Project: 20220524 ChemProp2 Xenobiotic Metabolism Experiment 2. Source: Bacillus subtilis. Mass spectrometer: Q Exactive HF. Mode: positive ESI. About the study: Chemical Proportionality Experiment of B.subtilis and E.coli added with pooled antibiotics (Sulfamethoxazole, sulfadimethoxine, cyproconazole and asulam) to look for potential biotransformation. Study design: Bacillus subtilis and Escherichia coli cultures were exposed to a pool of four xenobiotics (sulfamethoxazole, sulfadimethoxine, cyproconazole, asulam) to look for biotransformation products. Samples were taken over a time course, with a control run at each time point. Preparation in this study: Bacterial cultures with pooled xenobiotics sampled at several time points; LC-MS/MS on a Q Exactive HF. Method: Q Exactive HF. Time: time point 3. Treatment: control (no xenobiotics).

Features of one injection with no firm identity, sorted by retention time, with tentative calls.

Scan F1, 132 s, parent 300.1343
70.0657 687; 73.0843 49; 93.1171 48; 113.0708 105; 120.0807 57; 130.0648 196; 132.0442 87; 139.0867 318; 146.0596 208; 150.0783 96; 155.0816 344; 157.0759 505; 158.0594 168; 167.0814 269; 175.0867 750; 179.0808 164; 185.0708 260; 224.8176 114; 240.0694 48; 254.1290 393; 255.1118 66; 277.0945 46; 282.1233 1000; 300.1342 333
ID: Tentatively O=C1C2CC3(O)c4ccccc4NC3N2C(=O)C2CCCN12 or a related isomer (C16H17N3O3, [M+H]+). Class: Indoles and derivatives.
Peaks: 70.0657 C4H8N+ | 113.0708 C5H9N2O+ | 120.0807 C8H10N+ | 130.0648 C9H8N+ | 132.0442 C8H6NO+ | 139.0867 C7H11N2O+ | 146.0596 C9H8NO+ | 155.0816 C7H11N2O2+ | 157.0759 C10H9N2+ | 158.0594 C10H8NO+ | 167.0814 C8H11N2O2+ | 175.0867 C10H11N2O+ | 179.0808 C9H11N2O2+ | 185.0708 C11H9N2O+ | 254.1290 C15H16N3O+ loss of CH2O2 | 282.1233 C16H16N3O2+ loss of H2O | 300.1342 C16H18N3O3+ precursor
Structure candidates for C16H17N3O3 [M+H]+, most likely first: O=C1C2CC3(O)c4ccccc4NC3N2C(=O)C2CCCN12 53% | something else 47%

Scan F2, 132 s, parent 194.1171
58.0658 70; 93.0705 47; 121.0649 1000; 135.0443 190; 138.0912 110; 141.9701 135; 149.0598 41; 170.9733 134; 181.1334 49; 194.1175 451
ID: Likely formula C11H15NO2 ([M+H]+, ion C11H16NO2+).
Peaks: 58.0658 C3H8N+ | 93.0705 C7H9+ | 121.0649 C8H9O+ loss of C3H7NO | 135.0443 C8H7O2+ loss of C3H9N | 138.0912 C8H12NO+ loss of C3H4O | 149.0598 C9H9O2+ loss of C2H7N | 194.1175 C11H16NO2+ precursor

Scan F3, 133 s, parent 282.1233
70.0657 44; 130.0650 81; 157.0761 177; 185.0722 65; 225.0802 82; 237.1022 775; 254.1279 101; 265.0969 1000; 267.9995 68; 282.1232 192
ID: Likely formula C16H15N3O2 ([M+H]+, ion C16H16N3O2+).
Peaks: 70.0657 C4H8N+ | 130.0650 C9H8N+ | 157.0761 C10H9N2+ | 237.1022 C15H13N2O+ loss of CH3NO | 265.0969 C16H13N2O2+ loss of NH3 | 282.1232 C16H16N3O2+ precursor
Structure candidates for C16H15N3O2 [M+H]+, most likely first: O=C1NC(=Cc2c[nH]c3ccccc23)C(=O)N2CCCC12 27% | something else 73%

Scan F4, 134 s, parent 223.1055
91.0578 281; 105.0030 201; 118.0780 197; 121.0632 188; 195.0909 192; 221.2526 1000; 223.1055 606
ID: Composition C9H16N2NaO3+; not identified further. This ion alone may not settle the call. Much of the strong signal is not assigned to this ion.

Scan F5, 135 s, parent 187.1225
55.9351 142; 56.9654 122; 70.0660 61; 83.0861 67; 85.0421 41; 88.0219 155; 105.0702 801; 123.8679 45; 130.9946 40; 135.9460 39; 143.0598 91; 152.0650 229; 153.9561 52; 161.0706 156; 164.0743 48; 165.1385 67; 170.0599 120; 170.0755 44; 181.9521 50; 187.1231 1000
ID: Tentative composition C12H15N2+. A better scan would help confirm this.

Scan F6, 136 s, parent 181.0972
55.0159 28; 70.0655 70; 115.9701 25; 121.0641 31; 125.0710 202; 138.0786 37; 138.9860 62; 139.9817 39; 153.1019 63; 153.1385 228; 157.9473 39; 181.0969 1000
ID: Tentative composition C9H13N2O2+. A better scan would help confirm this.

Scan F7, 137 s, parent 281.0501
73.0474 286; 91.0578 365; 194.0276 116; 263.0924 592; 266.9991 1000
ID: Reads as siloxane background ion. A better scan would help confirm this.

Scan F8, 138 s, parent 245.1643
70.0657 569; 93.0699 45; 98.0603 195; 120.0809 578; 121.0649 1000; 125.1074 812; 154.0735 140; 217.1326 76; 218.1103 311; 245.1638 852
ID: Ranked ion formulas (unconfirmed): C15H21N2O+ 0.66. Under C15H21N2O+: assigned ions: 125.1074 C7H13N2+, 121.0649 C8H9O+, 120.0809 C8H10N+, 98.0603 C5H8NO+, 93.0699 C7H9+, 70.0657 C4H8N+.

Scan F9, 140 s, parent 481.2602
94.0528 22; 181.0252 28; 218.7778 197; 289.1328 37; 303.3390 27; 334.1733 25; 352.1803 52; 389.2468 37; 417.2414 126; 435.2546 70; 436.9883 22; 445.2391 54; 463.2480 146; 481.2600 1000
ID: Neutral losses: 2 H2O to 445.2391, CH2O2 to 435.2546.

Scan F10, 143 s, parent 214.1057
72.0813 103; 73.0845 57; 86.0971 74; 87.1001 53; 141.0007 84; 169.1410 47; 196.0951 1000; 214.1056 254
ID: Neutral losses: H2O to 196.0951. Fragments with one fitting formula: 72.0813 C4H10N+.

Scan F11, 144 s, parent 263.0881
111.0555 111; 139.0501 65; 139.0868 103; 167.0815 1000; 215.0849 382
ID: Tentatively 3,6-bis(2-methylsulfanylethyl)piperazine-2,5-dione, CSCCC1NC(=O)C(CCSC)NC1=O or a related isomer (C10H18N2O2S2, [M+H]+). Class: Carboxylic acids and derivatives.
Peaks: 111.0555 C5H7N2O+ | 139.0501 C6H7N2O2+ | 139.0868 C7H11N2O+ | 167.0815 C8H11N2O2+ loss of C2H8S2 | 215.0849 C9H15N2O2S+ loss of CH4S
Structure candidates for C10H18N2O2S2 [M+H]+, most likely first: 3,6-bis(2-methylsulfanylethyl)piperazine-2,5-dione, CSCCC1NC(=O)C(CCSC)NC1=O 68% | something else 32%

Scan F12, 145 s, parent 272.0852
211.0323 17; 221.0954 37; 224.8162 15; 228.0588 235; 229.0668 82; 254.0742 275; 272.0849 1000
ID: Likely formula C14H13N3OS ([M+H]+, ion C14H14N3OS+).
Peaks: 211.0323 C12H7N2S+ loss of C2H7NO | 221.0954 C14H11N3+• | 228.0588 C12H10N3S+ loss of C2H4O | 229.0668 C12H11N3S+• | 254.0742 C14H12N3S+ loss of H2O | 272.0849 C14H14N3OS+ precursor

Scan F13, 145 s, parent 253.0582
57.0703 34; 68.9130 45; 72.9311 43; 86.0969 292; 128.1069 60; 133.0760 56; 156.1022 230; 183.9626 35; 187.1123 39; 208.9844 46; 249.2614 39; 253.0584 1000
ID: Composition C12H10N2NaO3+; not identified further. This ion alone may not settle the call.

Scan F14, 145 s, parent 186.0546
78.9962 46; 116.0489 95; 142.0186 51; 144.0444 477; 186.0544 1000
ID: Likely formula C11H7NO2 ([M+H]+, ion C11H8NO2+).
Peaks: 116.0489 C8H6N+ loss of C3H2O2 | 144.0444 C9H6NO+ loss of C2H2O | 186.0544 C11H8NO2+ precursor
Structure candidates for C11H7NO2 [M+H]+, most likely first: 7-acetyl-1-benzofuran-5-carbonitrile, CC(=O)c1cc(C#N)cc2ccoc12 24% | 3-methylindeno[1,2-c][1,2]oxazol-4-one, Cc1onc2c1C(=O)c1ccccc1-2 6% | 3-(3-acetyl-4-hydroxyphenyl)prop-2-ynenitrile, CC(=O)c1cc(C#CC#N)ccc1O 6% | something else 64%

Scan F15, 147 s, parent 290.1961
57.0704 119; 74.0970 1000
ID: Tentative composition C14H28NO5+.
Peaks: 57.0704 C4H9+ | 74.0970 C4H12N+

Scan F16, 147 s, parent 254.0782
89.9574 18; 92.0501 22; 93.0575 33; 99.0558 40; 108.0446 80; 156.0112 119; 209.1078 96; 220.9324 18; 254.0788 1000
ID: Tentative composition C13H13NNaO3+. This ion alone may not settle the call.

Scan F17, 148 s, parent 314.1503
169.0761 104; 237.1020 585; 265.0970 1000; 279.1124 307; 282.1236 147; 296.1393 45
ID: Tentative composition C17H20N3O3+.
Peaks: 169.0761 C11H9N2+ | 237.1020 C15H13N2O+ loss of C2H7NO2 | 265.0970 C16H13N2O2+ loss of CH7NO | 279.1124 C17H15N2O2+ loss of H2O + NH3 | 282.1236 C16H16N3O2+ loss of CH4O | 296.1393 C17H18N3O2+ loss of H2O

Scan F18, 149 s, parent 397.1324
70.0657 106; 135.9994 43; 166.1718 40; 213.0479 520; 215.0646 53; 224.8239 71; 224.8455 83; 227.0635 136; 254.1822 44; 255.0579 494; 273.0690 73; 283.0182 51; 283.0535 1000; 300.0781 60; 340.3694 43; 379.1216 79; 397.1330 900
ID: Likely formula C20H20N4O3S ([M+H]+, ion C20H21N4O3S+).
Peaks: 70.0657 C4H8N+ | 213.0479 C12H9N2S+ | 215.0646 C12H11N2S+ | 227.0635 C13H11N2S+ | 255.0579 C14H11N2OS+ | 273.0690 C14H13N2O2S+ | 283.0535 C15H11N2O2S+ | 379.1216 C20H19N4O2S+ loss of H2O | 397.1330 C20H21N4O3S+ precursor

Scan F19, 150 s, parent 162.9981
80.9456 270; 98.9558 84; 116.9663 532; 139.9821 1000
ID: Reads as inorganic or metal-containing ion.
